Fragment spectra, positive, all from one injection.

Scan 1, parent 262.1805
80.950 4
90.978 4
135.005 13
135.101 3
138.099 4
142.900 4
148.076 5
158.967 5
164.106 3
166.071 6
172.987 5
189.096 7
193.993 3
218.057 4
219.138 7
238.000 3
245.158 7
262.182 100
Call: Composition C16H24NO2+; not identified further. This scan alone may not settle the call. Retention 13.3 min.

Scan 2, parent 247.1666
80.951 21
124.086 100 C6H10N3+
125.089 12
130.089 8
137.026 10
148.086 13 C8H10N3+
162.043 5
165.126 10
181.979 10
183.971 9
186.106 7
207.144 7
216.020 6
242.020 8
247.166 31 C12H19N6+ precursor
Call: Best ion formula, uncertain: C12H19N6+. This scan alone may not settle the call. Retention 13.0 min.

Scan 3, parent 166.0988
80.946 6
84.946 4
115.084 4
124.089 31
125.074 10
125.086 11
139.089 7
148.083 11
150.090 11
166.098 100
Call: Best ion formula, uncertain: C8H12N3O+. This scan alone may not settle the call. Retention 12.7 min.

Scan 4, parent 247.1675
80.948 21
90.058 8
124.088 100 C6H10N3+
130.081 7
148.081 5
165.119 18
173.835 3
178.994 6
187.089 6
189.112 4
190.904 7
206.867 4
211.126 3
224.968 6
247.168 61 C12H19N6+ precursor
Call: Best ion formula, uncertain: C12H19N6+. This scan alone may not settle the call. Retention 13.0 min.

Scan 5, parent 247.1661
80.946 19
98.960 5
124.033 10
124.086 100 C6H10N3+
125.094 12
126.841 5
135.970 11
147.090 6
148.084 11
161.124 9
166.096 8
178.972 9
180.898 7
189.111 12
204.970 6
206.132 7
225.006 5
247.164 36 C12H19N6+ precursor
Call: Composition C12H19N6+; not identified further. This scan alone may not settle the call. Retention 13.2 min.

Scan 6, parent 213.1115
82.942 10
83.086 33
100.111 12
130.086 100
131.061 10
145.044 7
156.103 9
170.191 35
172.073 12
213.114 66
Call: Fragments with one fitting formula: 83.086 C6H11+. Retention 13.0 min.

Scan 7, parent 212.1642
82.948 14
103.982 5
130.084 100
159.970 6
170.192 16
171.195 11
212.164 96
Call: Composition C12H22NO2+; not identified further. This scan alone may not settle the call. Retention 13.1 min.

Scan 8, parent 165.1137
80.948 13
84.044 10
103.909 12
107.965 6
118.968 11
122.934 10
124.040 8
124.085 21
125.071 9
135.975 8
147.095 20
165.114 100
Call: Best ion formula, uncertain: C8H13N4+. This scan alone may not settle the call. Retention 12.9 min.

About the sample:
Organism: Mus musculus
MS platform: maXis
Study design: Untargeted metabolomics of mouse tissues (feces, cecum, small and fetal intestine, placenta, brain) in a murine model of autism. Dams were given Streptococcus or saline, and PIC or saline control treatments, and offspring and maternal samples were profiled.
Dataset: CalTech murine model autism study
Tags: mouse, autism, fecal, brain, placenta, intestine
